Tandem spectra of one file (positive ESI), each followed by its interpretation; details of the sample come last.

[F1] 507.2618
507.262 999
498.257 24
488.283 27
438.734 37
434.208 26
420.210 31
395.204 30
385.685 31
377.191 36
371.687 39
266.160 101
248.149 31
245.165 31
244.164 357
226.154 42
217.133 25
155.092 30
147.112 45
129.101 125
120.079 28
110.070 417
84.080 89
Low-mass fragments fit 147.112 C6H15N2O2+, 84.080 C5H10N+. Often a marker: 84.080 (lysine or pipecolate immonium); isomers are possible. Formula: undetermined. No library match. Retention time: 2.1 min.

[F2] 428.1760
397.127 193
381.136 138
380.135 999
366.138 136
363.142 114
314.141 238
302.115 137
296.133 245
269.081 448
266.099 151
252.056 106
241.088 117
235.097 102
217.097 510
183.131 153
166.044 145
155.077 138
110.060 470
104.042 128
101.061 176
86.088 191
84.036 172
Mass differences fit C5H8O4 to 296.133. Low-mass fragments fit 101.061 C5H9O2+. Formula: undetermined. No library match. Retention time: 2.2 min.

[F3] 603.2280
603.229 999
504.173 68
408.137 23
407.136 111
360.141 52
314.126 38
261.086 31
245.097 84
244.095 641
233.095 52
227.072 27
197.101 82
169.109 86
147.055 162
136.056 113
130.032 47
Formula candidates: C32H35N4O6S+ (score 0.08, explains 97%). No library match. Retention time: 2.3 min.

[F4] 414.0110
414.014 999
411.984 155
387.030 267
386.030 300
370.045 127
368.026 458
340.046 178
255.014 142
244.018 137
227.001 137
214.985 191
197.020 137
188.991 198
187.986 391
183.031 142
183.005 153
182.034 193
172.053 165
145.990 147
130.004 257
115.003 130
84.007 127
Low-mass fragments fit 115.003 C4H3O4+, 84.007 C3H2NO2+. Formula: undetermined. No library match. Retention time: 3.3 min.

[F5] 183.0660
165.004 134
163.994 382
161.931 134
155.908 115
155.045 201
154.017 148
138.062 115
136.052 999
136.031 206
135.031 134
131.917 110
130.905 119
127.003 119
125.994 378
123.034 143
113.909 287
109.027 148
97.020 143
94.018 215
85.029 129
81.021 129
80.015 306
Mass differences fit C4H8 to 127.003. Low-mass fragments fit 127.003 C5H3O4+, 85.029 C4H5O2+. Formula: undetermined. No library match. Retention time: 3.3 min.

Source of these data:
Species named by the depositors: Escherichia coli
Instrument: maXis 4G
Run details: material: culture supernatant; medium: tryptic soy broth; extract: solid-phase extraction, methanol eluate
Data set: AMG Bloom Attack
